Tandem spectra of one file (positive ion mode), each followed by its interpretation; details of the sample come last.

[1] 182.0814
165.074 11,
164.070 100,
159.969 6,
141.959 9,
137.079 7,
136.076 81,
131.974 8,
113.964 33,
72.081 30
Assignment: C9H12NO3+; most likely C9H11NO3 as [M+H]+. No structure assigned. Confidence 0.89. Retention 197 s.
Peaks:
- m/z 164.070 C9H10NO2+ loss of H2O
- m/z 136.076 C8H10NO+ loss of CH2O2

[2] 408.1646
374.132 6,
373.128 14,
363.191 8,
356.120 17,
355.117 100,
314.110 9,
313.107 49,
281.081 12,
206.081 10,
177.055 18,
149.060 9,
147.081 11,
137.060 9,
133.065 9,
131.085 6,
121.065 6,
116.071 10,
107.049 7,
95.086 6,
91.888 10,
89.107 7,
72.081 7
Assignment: Best ion formula, uncertain: C20H26NO8+. Confidence 0.83. Retention 198 s.
Peaks:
- m/z 373.128 C20H21O7+ loss of H2O + NH3
- m/z 355.117 C20H19O6+ loss of 2 H2O + NH3
- m/z 313.107 C18H17O5+ loss of C2H9NO3
- m/z 281.081 C17H13O4+
- m/z 206.081 C11H12NO3+
- m/z 177.055 C10H9O3+
- m/z 149.060 C9H9O2+
- m/z 147.081 C10H11O+
- m/z 137.060 C8H9O2+
- m/z 133.065 C9H9O+
- m/z 131.085 C10H11+
- m/z 121.065 C8H9O+
- m/z 107.049 C7H7O+
- m/z 95.086 C7H11+

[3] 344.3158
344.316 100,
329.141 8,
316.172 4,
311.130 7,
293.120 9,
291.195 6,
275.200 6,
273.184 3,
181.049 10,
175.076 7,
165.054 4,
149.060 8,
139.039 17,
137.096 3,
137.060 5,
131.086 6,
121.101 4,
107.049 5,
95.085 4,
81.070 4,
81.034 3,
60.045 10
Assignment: Best ion formula, uncertain: C20H42NO3+. Retention 198 s.

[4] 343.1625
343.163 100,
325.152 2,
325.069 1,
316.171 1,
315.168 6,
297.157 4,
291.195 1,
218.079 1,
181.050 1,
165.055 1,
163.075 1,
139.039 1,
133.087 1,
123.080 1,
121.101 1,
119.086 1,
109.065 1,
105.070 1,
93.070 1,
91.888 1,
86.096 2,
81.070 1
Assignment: Best ion formula, uncertain: C17H24N2NaO4+. Confidence 0.61. Retention 199 s.
Peaks:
- m/z 343.163 precursor
- m/z 325.152 C17H22N2NaO3+ loss of H2O
- m/z 315.168 C16H24N2NaO3+ loss of CO
- m/z 297.157 C16H22N2NaO2+ loss of CH2O2
- m/z 218.079 C10H13NNaO3+
- m/z 181.050 C9H9O4+
- m/z 165.055 C9H9O3+
- m/z 163.075 C10H11O2+
- m/z 139.039 C7H7O3+
- m/z 123.080 C8H11O+
- m/z 121.101 C9H13+
- m/z 119.086 C9H11+
- m/z 109.065 C7H9O+
- m/z 105.070 C8H9+
- m/z 93.070 C7H9+
- m/z 86.096 C5H12N+
- m/z 81.070 C6H9+

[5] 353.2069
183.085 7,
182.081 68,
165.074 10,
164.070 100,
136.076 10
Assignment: Best ion formula, uncertain: C18H29N2O5+. Confidence 0.71. Retention 200 s.
Peaks:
- m/z 182.081 C9H12NO3+
- m/z 164.070 C9H10NO2+
- m/z 136.076 C8H10NO+

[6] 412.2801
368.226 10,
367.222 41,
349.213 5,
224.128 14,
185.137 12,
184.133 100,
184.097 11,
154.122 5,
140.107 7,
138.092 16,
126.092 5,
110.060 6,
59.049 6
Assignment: C21H38N3O5+; most likely C21H34N2O5 as [M+NH4]+. No structure assigned. Confidence 0.80. Retention 200 s.
Peaks:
- m/z 367.222 C19H31N2O5+ loss of C2H7N
- m/z 349.213 C19H29N2O4+ loss of C2H9NO
- m/z 224.128 C12H18NO3+
- m/z 184.133 C10H18NO2+
- m/z 184.097 C9H14NO3+
- m/z 154.122 C9H16NO+
- m/z 140.107 C8H14NO+
- m/z 138.092 C8H12NO+
- m/z 126.092 C7H12NO+
- m/z 110.060 C6H8NO+
- m/z 59.049 C3H7O+

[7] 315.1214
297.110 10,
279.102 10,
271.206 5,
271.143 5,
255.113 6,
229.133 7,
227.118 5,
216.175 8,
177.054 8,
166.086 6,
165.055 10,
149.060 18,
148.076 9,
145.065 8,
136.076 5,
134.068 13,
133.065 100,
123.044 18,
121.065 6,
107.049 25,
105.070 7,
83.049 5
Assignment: Tentatively 6-Hydroxyenterolactone, O=C1OCC(Cc2cccc(O)c2)C1Cc1cc(O)ccc1O or a related isomer (C18H18O5, [M+H]+). Likely class: Furanoid lignans. Confidence 0.52. Retention 200 s.
Peaks:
- m/z 279.102 C18H15O3+ loss of 2 H2O
- m/z 177.054 C10H9O3+
- m/z 165.055 C9H9O3+
- m/z 149.060 C9H9O2+
- m/z 145.065 C10H9O+
- m/z 133.065 C9H9O+
- m/z 123.044 C7H7O2+
- m/z 121.065 C8H9O+
- m/z 107.049 C7H7O+
- m/z 105.070 C8H9+
- m/z 83.049 C5H7O+
Chance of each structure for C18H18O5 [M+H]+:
- 5-Hydroxyenterolactone, O=C1OCC(Cc2cccc(O)c2)C1Cc1cc(O)cc(O)c1: 26%
- 4'-Hydroxyenterolactone, O=C1OCC(Cc2ccc(O)c(O)c2)C1Cc1cccc(O)c1: 10%
- 4-Hydroxyenterolactone, O=C1OCC(Cc2cccc(O)c2)C1Cc1ccc(O)c(O)c1: 8%
- 6'-Hydroxyenterolactone, O=C1OCC(Cc2cc(O)ccc2O)C1Cc1cccc(O)c1: 4%
- 6-Hydroxyenterolactone, O=C1OCC(Cc2cccc(O)c2)C1Cc1cc(O)ccc1O: 4%
- something else: 48%

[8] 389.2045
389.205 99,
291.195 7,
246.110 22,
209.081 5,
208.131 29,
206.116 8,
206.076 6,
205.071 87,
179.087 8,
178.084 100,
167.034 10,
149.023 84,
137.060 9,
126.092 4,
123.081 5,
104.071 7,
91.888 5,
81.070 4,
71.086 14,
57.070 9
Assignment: Best ion formula, uncertain: C19H30N2NaO5+. Confidence 0.51. Retention 201 s.
Peaks:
- m/z 389.205 precursor
- m/z 291.195 C18H27O3+ loss of CH3N2NaO2
- m/z 246.110 C12H17NNaO3+
- m/z 209.081 C11H13O4+
- m/z 208.131 C10H19NNaO2+
- m/z 206.116 C10H17NNaO2+
- m/z 205.071 C9H12NNaO3+•
- m/z 178.084 C8H13NNaO2+
- m/z 167.034 C8H7O4+
- m/z 149.023 C8H5O3+
- m/z 137.060 C8H9O2+
- m/z 126.092 C7H12NO+
- m/z 123.081 C8H11O+
- m/z 104.071 C4H10NO2+
- m/z 81.070 C6H9+
- m/z 71.086 C5H11+
- m/z 57.070 C4H9+

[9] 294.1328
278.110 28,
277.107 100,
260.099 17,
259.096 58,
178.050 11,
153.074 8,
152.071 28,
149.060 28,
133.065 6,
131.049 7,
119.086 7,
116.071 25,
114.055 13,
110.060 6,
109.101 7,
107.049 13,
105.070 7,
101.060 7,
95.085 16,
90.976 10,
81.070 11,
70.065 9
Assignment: Best ion formula, uncertain: C15H20NO5+. Confidence 0.71. Retention 202 s.
Peaks:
- m/z 277.107 C15H17O5+ loss of NH3
- m/z 259.096 C15H15O4+ loss of H2O + NH3
- m/z 178.050 C9H8NO3+
- m/z 152.071 C8H10NO2+
- m/z 149.060 C9H9O2+
- m/z 133.065 C9H9O+
- m/z 131.049 C9H7O+
- m/z 119.086 C9H11+
- m/z 116.071 C5H10NO2+
- m/z 114.055 C5H8NO2+
- m/z 110.060 C6H8NO+
- m/z 109.101 C8H13+
- m/z 107.049 C7H7O+
- m/z 105.070 C8H9+
- m/z 101.060 C5H9O2+
- m/z 95.085 C7H11+
- m/z 81.070 C6H9+
- m/z 70.065 C4H8N+

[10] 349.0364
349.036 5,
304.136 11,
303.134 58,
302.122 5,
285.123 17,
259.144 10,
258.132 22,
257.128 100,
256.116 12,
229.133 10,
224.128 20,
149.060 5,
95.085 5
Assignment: Ion formula C12H14KN4O4S+; adduct and structure open. Another ion of the same compound would help confirm this. Much of the strong signal is not assigned to this ion. Retention 204 s.

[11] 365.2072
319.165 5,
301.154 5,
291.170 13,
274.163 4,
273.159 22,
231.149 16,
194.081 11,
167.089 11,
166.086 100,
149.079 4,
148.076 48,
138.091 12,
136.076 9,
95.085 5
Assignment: Best ion formula, uncertain: C19H29N2O5+. Confidence 0.75. Retention 204 s.
Peaks:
- m/z 319.165 C17H23N2O4+ loss of C2H6O
- m/z 301.154 C17H21N2O3+ loss of C2H8O2
- m/z 291.170 C16H23N2O3+ loss of C3H6O2
- m/z 273.159 C16H21N2O2+ loss of C3H8O3
- m/z 231.149 C14H19N2O+
- m/z 194.081 C10H12NO3+
- m/z 166.086 C9H12NO2+
- m/z 148.076 C9H10NO+
- m/z 138.091 C8H12NO+
- m/z 136.076 C8H10NO+
- m/z 95.085 C7H11+

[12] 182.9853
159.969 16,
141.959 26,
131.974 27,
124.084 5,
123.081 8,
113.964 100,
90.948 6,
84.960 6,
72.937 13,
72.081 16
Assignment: Likely inorganic or metal-containing ion. Confidence 0.80. Retention 205 s.

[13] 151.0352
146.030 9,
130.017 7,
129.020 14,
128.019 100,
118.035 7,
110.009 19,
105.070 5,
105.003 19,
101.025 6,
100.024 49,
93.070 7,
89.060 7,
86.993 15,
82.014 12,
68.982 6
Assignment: Reads as magnesium adduct ion (MgC5H7N2O2+). Confidence 0.79. Retention 206 s.

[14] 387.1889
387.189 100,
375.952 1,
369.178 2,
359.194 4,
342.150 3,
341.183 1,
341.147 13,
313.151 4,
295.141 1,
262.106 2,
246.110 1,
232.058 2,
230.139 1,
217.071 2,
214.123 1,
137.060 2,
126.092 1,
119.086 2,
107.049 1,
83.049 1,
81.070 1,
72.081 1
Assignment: Best ion formula, uncertain: C19H28N2NaO5+. Confidence 0.59. Retention 206 s.
Peaks:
- m/z 387.189 precursor
- m/z 369.178 C19H26N2NaO4+ loss of H2O
- m/z 359.194 C18H28N2NaO4+ loss of CO
- m/z 341.183 C18H26N2NaO3+ loss of CH2O2
- m/z 341.147 C17H22N2NaO4+ loss of C2H6O
- m/z 295.141 C16H20N2NaO2+ loss of C3H8O3
- m/z 262.106 C12H17NNaO4+
- m/z 246.110 C12H17NNaO3+
- m/z 232.058 C10H11NNaO4+
- m/z 230.139 C11H20NO4+
- m/z 217.071 C10H12NNaO3+•
- m/z 214.123 C14H16NO+
- m/z 137.060 C8H9O2+
- m/z 126.092 C7H12NO+
- m/z 119.086 C9H11+
- m/z 107.049 C7H7O+
- m/z 83.049 C5H7O+
- m/z 81.070 C6H9+
- m/z 72.081 C4H10N+

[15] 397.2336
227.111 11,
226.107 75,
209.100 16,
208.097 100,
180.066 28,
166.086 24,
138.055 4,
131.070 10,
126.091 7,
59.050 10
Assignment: Fragments with one fitting formula: 166.086 C9H12NO2+, 131.070 C6H11O3+, 126.091 C7H12NO+, 59.050 C3H7O+. Ranked ion formulas (unconfirmed): C20H33N2O6+ 0.23. Retention 207 s.

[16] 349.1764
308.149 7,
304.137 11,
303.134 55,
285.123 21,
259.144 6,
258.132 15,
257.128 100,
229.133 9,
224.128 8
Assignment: C18H25N2O5+; most likely C18H24N2O5 as [M+H]+. No structure assigned. Confidence 0.71. Retention 207 s.
Peaks:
- m/z 308.149 C16H22NO5+ loss of C2H3N
- m/z 303.134 C16H19N2O4+ loss of C2H6O
- m/z 285.123 C16H17N2O3+ loss of C2H8O2
- m/z 259.144 C15H19N2O2+ loss of C3H6O3
- m/z 257.128 C15H17N2O2+ loss of C3H8O3
- m/z 229.133 C14H17N2O+
- m/z 224.128 C12H18NO3+

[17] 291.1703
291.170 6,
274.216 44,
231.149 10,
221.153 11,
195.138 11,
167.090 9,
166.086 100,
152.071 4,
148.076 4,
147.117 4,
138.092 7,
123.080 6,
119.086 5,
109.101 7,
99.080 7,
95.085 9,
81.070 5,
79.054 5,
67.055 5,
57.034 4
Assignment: Precursor loses C2H4O2 to 231.149. Fragments with one fitting formula: 166.086 C9H12NO2+, 138.092 C8H12NO+, 123.080 C8H11O+, 109.101 C8H13+, 99.080 C6H11O+, 95.085 C7H11+. Retention 207 s.

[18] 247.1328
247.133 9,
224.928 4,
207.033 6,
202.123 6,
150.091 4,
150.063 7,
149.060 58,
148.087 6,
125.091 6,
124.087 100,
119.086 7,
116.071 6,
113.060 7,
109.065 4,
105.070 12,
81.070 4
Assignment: Best ion formula, uncertain: C15H19O3+. Retention 208 s.

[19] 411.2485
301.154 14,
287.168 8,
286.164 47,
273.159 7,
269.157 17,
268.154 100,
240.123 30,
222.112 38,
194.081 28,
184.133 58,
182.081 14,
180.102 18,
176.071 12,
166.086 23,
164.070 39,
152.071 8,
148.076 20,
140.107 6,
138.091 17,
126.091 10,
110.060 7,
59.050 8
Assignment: Best ion formula, uncertain: C21H35N2O6+. Confidence 0.59. Retention 208 s.
Peaks:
- m/z 286.164 C14H24NO5+
- m/z 268.154 C14H22NO4+
- m/z 240.123 C12H18NO4+
- m/z 222.112 C12H16NO3+
- m/z 194.081 C10H12NO3+
- m/z 184.133 C10H18NO2+
- m/z 182.081 C9H12NO3+
- m/z 180.102 C10H14NO2+
- m/z 176.071 C10H10NO2+
- m/z 166.086 C9H12NO2+
- m/z 164.070 C9H10NO2+
- m/z 152.071 C8H10NO2+
- m/z 148.076 C9H10NO+
- m/z 140.107 C8H14NO+
- m/z 138.091 C8H12NO+
- m/z 126.091 C7H12NO+
- m/z 110.060 C6H8NO+
- m/z 59.050 C3H7O+

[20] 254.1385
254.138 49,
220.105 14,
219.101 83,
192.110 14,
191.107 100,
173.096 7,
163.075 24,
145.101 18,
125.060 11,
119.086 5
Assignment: [M+NH4]+ of C13H16O4, probably Ibuprofen carboxy acid, CC(Cc1ccc(C(C)C(=O)O)cc1)C(=O)O. Likely class: Phenylpropanoic acids. Confidence 0.90. Retention 208 s.
Peaks:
- m/z 254.138 precursor
- m/z 219.101 C13H15O3+ loss of H2O + NH3
- m/z 191.107 C12H15O2+ loss of CH5NO2
- m/z 173.096 C12H13O+ loss of CH7NO3
- m/z 163.075 C10H11O2+ loss of C3H9NO2
- m/z 145.101 C11H13+
- m/z 125.060 C7H9O2+
- m/z 119.086 C9H11+
Chance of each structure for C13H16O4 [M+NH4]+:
- Ibuprofen carboxy acid, CC(Cc1ccc(C(C)C(=O)O)cc1)C(=O)O: 90%
- something else: 10%

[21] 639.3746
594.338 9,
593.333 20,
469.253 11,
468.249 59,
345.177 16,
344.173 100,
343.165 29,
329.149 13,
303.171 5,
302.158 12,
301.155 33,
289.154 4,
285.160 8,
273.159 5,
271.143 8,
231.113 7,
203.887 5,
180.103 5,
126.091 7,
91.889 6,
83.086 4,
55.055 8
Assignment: Best ion formula, uncertain: C35H51N4O7+. Likely class: Tetrapyrroles and derivatives. Confidence 0.77. Retention 209 s.
Peaks:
- m/z 593.333 C33H45N4O6+ loss of C2H6O
- m/z 468.249 C26H34N3O5+
- m/z 344.173 C19H24N2O4+•
- m/z 343.165 C19H23N2O4+
- m/z 329.149 C18H21N2O4+
- m/z 303.171 C17H23N2O3+
- m/z 301.155 C17H21N2O3+
- m/z 289.154 C16H21N2O3+
- m/z 285.160 C17H21N2O2+
- m/z 273.159 C16H21N2O2+
- m/z 271.143 C16H19N2O2+
- m/z 231.113 C13H15N2O2+
- m/z 180.103 C10H14NO2+
- m/z 126.091 C7H12NO+
- m/z 83.086 C6H11+
- m/z 55.055 C4H7+

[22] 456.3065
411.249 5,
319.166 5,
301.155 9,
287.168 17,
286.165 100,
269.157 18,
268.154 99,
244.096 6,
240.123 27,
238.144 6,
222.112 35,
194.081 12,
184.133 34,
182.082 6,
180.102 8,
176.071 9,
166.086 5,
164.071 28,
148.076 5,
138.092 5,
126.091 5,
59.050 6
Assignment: Best ion formula, uncertain: C23H42N3O6+. The call may need more than this one scan. Confidence 0.55. Retention 209 s.
Peaks:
- m/z 411.249 C21H35N2O6+ loss of C2H7N
- m/z 286.165 C14H24NO5+
- m/z 268.154 C14H22NO4+
- m/z 244.096 C14H14NO3+
- m/z 240.123 C12H18NO4+
- m/z 238.144 C13H20NO3+
- m/z 222.112 C12H16NO3+
- m/z 194.081 C10H12NO3+
- m/z 184.133 C10H18NO2+
- m/z 182.082 C9H12NO3+
- m/z 180.102 C10H14NO2+
- m/z 176.071 C10H10NO2+
- m/z 166.086 C9H12NO2+
- m/z 164.071 C9H10NO2+
- m/z 148.076 C9H10NO+
- m/z 138.092 C8H12NO+
- m/z 126.091 C7H12NO+
- m/z 59.050 C3H7O+

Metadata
Sample origin: Homo sapiens
Acquired on: Q Exactive
This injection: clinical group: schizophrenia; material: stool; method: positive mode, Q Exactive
Study: Schizophrenia and aging study
Accession: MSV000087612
